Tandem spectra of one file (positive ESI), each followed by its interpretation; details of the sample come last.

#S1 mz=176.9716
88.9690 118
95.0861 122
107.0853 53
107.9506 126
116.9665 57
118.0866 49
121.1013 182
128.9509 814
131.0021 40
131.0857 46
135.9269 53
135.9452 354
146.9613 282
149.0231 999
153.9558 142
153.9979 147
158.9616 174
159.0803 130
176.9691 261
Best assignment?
Reads as inorganic or metal-containing ion. Retention time: 0.2 min.

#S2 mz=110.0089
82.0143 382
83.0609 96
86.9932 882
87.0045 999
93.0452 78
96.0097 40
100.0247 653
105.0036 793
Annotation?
Likely magnesium adduct ion: MgC3H4NO2+. Retention time: 0.2 min.

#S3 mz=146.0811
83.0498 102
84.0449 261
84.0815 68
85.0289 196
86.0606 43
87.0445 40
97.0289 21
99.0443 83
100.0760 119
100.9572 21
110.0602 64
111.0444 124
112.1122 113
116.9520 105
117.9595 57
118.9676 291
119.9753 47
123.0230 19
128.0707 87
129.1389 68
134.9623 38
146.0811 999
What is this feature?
The ion is C6H12NO3+. Retention time: 0.2 min.
Peaks:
- 83.0498 = C5H7O+ (CH5NO2 lost)
- 84.0449 = C4H6NO+ (C2H6O2 lost)
- 84.0815 = C5H10N+ (CH2O3 lost)
- 85.0289 = C4H5O2+ (C2H7NO lost)
- 86.0606 = C4H8NO+ (C2H4O2 lost)
- 87.0445 = C4H7O2+ (C2H5NO lost)
- 97.0289 = C5H5O2+ (CH7NO lost)
- 99.0443 = C5H7O2+ (CH5NO lost)
- 100.0760 = C5H10NO+ (CH2O2 lost)
- 110.0602 = C6H8NO+ (2 H2O lost)
- 111.0444 = C6H7O2+ (H2O + NH3 lost)
- 128.0707 = C6H10NO2+ (H2O lost)
- 146.0811 = C6H12NO3+ (precursor)

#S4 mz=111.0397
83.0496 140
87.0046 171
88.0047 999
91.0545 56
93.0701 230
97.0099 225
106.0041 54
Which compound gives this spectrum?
No confident match or formula. Retention time: 0.2 min.

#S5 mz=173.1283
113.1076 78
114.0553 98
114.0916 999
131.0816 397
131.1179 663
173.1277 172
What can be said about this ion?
[M+H]+ of C8H16N2O2, probably N-(4-acetamidobutyl)acetamide, CC(=O)NCCCCNC(C)=O. Class: Carboxylic acids and derivatives. Retention time: 0.4 min.
Possible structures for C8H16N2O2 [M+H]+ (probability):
- N-(4-acetamidobutyl)acetamide, CC(=O)NCCCCNC(C)=O (74%)
- none of these (26%)
Peaks:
- 113.1076 = C6H13N2+ (C2H4O2 lost)
- 114.0553 = C5H8NO2+ (C3H9N lost)
- 114.0916 = C6H12NO+ (piece *CCCCNC(C)=O)
- 131.0816 = C5H11N2O2+ (C3H6 lost)
- 131.1179 = C6H15N2O+ (C2H2O lost)
- 173.1277 = C8H17N2O2+ (precursor)

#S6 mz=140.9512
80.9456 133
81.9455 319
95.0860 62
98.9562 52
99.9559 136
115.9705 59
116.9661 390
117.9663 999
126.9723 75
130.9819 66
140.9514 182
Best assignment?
Reads as inorganic or metal-containing ion. Retention time: 0.2 min.

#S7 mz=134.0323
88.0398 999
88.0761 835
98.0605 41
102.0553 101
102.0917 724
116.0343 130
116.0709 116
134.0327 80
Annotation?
Small ions: 88.0398 C3H6NO2+. Retention time: 0.3 min.

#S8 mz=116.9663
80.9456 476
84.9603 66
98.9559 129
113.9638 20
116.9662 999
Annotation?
Reads as inorganic or metal-containing ion. Retention time: 0.2 min.

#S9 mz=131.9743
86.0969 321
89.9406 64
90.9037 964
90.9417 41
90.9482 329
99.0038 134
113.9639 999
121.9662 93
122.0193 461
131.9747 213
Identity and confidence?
Reads as inorganic or metal-containing ion. Retention time: 0.2 min.

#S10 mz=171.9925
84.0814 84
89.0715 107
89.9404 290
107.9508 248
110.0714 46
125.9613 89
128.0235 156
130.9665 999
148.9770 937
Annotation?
Reads as inorganic or metal-containing ion. Retention time: 0.2 min.

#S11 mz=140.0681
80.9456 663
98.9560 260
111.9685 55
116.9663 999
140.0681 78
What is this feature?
Reads as inorganic or metal-containing ion. Retention time: 0.2 min.

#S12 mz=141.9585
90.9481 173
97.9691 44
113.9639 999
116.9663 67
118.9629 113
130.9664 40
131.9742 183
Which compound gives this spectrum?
Reads as inorganic or metal-containing ion. Retention time: 0.4 min.

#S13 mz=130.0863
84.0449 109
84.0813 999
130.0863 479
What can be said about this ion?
C6H12NO2+; most likely C6H11NO2 as [M+H]+. No structure assigned. Class: Carboxylic acids and derivatives. Retention time: 0.3 min.
Peaks:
- 84.0449 = C4H6NO+ (C2H6O lost)
- 84.0813 = C5H10N+ (CH2O2 lost)
- 130.0863 = C6H12NO2+ (precursor)

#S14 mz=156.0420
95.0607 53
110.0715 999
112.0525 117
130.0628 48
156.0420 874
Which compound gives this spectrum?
Mass differences fit CO2 to 112.0525. Retention time: 0.3 min.

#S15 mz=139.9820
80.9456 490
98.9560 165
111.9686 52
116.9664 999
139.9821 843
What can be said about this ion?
Reads as inorganic or metal-containing ion. Retention time: 0.4 min.

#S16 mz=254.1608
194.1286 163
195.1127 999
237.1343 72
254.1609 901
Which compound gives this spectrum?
[M+H]+ of C11H19N5O2; a weak lead is Verpacamide A, NC(N)=NCCCC1NC(=O)C2CCCN2C1=O or something close to it. Retention time: 0.3 min.
Possible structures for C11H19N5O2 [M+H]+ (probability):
- Verpacamide A, NC(N)=NCCCC1NC(=O)C2CCCN2C1=O (60%)
- none of these (40%)
Peaks:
- 194.1286 = C10H16N3O+ (CH4N2O lost)
- 195.1127 = C10H15N2O2+ (CH5N3 lost)
- 237.1343 = C11H17N4O2+ (NH3 lost)
- 254.1609 = C11H20N5O2+ (precursor)

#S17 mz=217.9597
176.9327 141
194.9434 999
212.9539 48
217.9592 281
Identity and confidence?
Reads as inorganic or metal-containing ion. Retention time: 0.2 min.

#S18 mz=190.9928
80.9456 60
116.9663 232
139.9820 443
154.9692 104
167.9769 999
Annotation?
Reads as inorganic or metal-containing ion. Retention time: 0.2 min.

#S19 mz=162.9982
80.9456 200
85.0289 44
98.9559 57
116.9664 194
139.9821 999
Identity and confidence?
Reads as inorganic or metal-containing ion. Retention time: 0.4 min.

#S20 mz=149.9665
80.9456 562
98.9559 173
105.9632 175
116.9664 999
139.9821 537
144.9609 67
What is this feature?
Reads as inorganic or metal-containing ion. Retention time: 0.2 min.

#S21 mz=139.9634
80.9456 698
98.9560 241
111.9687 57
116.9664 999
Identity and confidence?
Reads as inorganic or metal-containing ion. Retention time: 0.2 min.

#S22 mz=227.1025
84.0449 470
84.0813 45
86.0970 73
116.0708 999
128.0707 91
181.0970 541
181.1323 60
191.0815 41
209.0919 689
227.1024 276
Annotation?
[M+H]+ of C10H14N2O4; a weak lead is PyroGlu-Pro, O=C1CCC(C(=O)N2CCCC2C(=O)O)N1 or something close to it. Retention time: 0.5 min.
Possible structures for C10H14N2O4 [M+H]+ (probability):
- PyroGlu-Pro, O=C1CCC(C(=O)N2CCCC2C(=O)O)N1 (53%)
- CC1=NC(C(=O)N2CCCC2C(=O)O)CO1 (5%)
- Cyclo(Pro-Glu), O=C(O)CCC1NC(=O)C2CCCN2C1=O (3%)
- none of these (39%)
Peaks:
- 84.0449 = C4H6NO+
- 84.0813 = C5H10N+
- 86.0970 = C5H12N+
- 116.0708 = C5H10NO2+
- 128.0707 = C6H10NO2+ (C4H5NO2 lost)
- 181.0970 = C9H13N2O2+ (CH2O2 lost)
- 191.0815 = C10H11N2O2+ (2 H2O lost)
- 209.0919 = C10H13N2O3+ (H2O lost)
- 227.1024 = C10H15N2O4+ (precursor)

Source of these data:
Organism: Streptomyces albus
MS platform: Q Exactive
Preparation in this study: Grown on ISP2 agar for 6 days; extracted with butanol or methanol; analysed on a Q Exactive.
Medium: ISP2 agar
Time: 6 days
Strain: ATCC 21838
Data set: Streptomyces albus ATCC 21838
